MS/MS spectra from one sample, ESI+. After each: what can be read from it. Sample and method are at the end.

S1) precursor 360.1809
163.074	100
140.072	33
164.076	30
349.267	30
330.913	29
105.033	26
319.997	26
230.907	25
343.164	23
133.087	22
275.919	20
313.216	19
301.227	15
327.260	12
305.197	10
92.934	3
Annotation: Ion formula probably C20H26NO5+. A better scan would help confirm this. Much of the strong signal is not assigned to this ion. Elutes at 69 s.

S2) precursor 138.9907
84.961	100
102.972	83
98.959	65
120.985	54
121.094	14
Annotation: Reads as inorganic or metal-containing ion. Elutes at 72 s.

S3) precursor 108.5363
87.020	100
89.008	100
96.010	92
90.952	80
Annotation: Reads as inorganic or metal-containing ion. A better scan would help confirm this. Elutes at 78 s.

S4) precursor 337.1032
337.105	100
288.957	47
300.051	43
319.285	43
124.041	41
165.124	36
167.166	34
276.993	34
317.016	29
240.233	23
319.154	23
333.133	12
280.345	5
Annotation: Ion formula probably C18H18NaO5+. This ion alone may not settle the call. Much of the strong signal is not assigned to this ion. Elutes at 84 s.

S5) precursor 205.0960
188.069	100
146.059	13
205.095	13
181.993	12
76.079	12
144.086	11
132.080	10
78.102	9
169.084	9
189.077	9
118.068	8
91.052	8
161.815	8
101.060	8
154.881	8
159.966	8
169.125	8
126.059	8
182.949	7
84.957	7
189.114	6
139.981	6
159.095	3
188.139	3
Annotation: Likely formula C11H12N2O2 ([M+H]+, ion C11H13N2O2+). Elutes at 89 s.
Structure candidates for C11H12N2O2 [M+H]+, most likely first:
- Tryptophan, NC(Cc1c[nH]c2ccccc12)C(=O)O (0.24)
- something else (0.76)
Peak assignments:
- m/z 101.060 C5H9O2+ (loss of C6H4N2)
- m/z 132.080 C9H10N+ (loss of C2H3NO2)
- m/z 146.059 C9H8NO+ (loss of C2H5NO)
- m/z 188.069 C11H10NO2+ (loss of NH3)
- m/z 205.095 C11H13N2O2+ (precursor)

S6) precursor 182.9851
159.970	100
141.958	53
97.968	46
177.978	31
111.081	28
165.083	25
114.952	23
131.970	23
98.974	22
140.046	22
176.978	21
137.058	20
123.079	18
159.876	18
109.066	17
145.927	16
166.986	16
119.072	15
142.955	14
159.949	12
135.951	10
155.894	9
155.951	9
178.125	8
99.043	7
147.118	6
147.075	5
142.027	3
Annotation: Reads as inorganic or metal-containing ion. A better scan would help confirm this. Elutes at 90 s.

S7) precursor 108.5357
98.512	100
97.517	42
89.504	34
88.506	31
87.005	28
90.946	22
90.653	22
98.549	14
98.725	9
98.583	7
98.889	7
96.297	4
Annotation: Reads as inorganic or metal-containing ion. A better scan would help confirm this. Elutes at 94 s.

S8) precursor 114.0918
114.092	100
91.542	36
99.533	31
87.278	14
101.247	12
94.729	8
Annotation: The ion is C6H12NO+. A better scan would help confirm this. Elutes at 95 s.

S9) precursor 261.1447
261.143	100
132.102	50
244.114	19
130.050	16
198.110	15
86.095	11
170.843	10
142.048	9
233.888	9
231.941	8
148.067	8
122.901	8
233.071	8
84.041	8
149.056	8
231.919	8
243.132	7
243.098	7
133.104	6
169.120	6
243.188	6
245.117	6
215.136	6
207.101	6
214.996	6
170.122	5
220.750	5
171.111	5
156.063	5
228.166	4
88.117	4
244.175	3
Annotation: [M+H]+ of C11H20N2O5; a weak lead is gamma-Glutamylleucine, CC(C)CC(NC(=O)CCC(N)C(=O)O)C(=O)O or something close to it. Elutes at 97 s.

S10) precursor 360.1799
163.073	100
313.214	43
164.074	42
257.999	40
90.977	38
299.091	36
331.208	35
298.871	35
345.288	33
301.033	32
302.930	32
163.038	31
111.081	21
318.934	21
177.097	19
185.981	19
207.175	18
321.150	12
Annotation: Ion formula probably C20H26NO5+. A better scan would help confirm this. Much of the strong signal is not assigned to this ion. Elutes at 103 s.

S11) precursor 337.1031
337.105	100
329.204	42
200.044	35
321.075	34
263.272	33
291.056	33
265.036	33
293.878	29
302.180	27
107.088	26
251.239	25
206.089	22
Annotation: Ion formula probably C18H18NaO5+. This ion alone may not settle the call. Much of the strong signal is not assigned to this ion. Elutes at 108 s.

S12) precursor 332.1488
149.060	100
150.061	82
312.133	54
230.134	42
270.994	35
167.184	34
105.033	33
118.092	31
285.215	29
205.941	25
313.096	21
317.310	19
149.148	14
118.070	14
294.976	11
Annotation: Ion formula probably C18H22NO5+. A better scan would help confirm this. Much of the strong signal is not assigned to this ion. Elutes at 115 s.

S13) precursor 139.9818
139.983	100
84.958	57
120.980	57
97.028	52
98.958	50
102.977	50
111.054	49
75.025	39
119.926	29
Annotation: Reads as inorganic or metal-containing ion. A better scan would help confirm this. Elutes at 120 s.

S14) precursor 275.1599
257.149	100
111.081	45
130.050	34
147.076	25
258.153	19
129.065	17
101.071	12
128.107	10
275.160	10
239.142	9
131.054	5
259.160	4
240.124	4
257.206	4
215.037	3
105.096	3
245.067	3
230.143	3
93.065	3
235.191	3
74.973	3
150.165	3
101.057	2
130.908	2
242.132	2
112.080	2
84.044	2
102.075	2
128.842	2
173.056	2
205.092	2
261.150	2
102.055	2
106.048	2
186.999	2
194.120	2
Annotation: [M+H]+ of C12H22N2O5; best candidate, uncertain: N(2)-(3-hydroxy-3-methylhexanoyl)-glutamine, CCCC(C)(O)CC(=O)NC(CCC(N)=O)C(=O)O. Class: Carboxylic acids and derivatives. Elutes at 129 s.
Structure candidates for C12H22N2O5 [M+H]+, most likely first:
- N(2)-(3-hydroxy-3-methylhexanoyl)-glutamine, CCCC(C)(O)CC(=O)NC(CCC(N)=O)C(=O)O (0.59)
- something else (0.41)
Peak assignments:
- m/z 101.071 C4H9N2O+ (loss of C8H14O4)
- m/z 111.081 C7H11O+ (loss of C5H12N2O4)
- m/z 128.107 C7H14NO+ (loss of C5H9NO4)
- m/z 129.065 C5H9N2O2+ (loss of C7H14O3)
- m/z 130.050 C5H8NO3+ (loss of C7H15NO2)
- m/z 147.076 C5H11N2O3+ (loss of C7H12O2)
- m/z 257.149 C12H21N2O4+ (loss of H2O)
- m/z 275.160 C12H23N2O5+ (precursor)

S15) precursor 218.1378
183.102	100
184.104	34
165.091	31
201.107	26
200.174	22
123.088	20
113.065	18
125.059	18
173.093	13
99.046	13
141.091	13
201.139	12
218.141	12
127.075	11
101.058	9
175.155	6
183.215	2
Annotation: Likely formula C10H16O4 ([M+NH4]+, ion C10H20NO4+). A better scan would help confirm this. Elutes at 130 s.
Structure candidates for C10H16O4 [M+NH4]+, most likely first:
- 6,9-dioxo-decanoic acid, CC(=O)CCC(=O)CCCCC(=O)O (0.06)
- 2-[1-(carboxymethyl)cyclohexyl]acetic acid, O=C(O)CC1(CC(=O)O)CCCCC1 (0.04)
- CC12CCC3(C)C(C)(OOC3(C)O1)O2 (0.03)
- something else (0.87)
Peak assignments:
- m/z 125.059 C7H9O2+ (loss of C3H11NO2)
- m/z 127.075 C7H11O2+ (loss of C3H9NO2)
- m/z 141.091 C8H13O2+ (loss of C2H7NO2)
- m/z 165.091 C10H13O2+ (loss of 2 H2O + NH3)
- m/z 183.102 C10H15O3+ (loss of H2O + NH3)
- m/z 218.141 C10H20NO4+ (precursor)

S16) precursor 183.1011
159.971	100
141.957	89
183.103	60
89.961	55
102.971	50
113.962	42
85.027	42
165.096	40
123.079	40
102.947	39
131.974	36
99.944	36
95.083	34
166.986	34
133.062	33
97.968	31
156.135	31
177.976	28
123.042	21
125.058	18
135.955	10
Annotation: The ion is C10H15O3+. A better scan would help confirm this. Much of the strong signal is not assigned to this ion. Elutes at 131 s.

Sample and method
Organism: Homo sapiens
MS platform: maXis
Study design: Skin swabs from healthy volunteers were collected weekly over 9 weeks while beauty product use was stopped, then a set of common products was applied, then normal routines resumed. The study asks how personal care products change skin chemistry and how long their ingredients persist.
Method: C18 positive ESI, maXis Q-TOF
Clinical group: healthy
Material: skin swab, Armpit
Treatment: personal products resumed
Time: week 8
Title: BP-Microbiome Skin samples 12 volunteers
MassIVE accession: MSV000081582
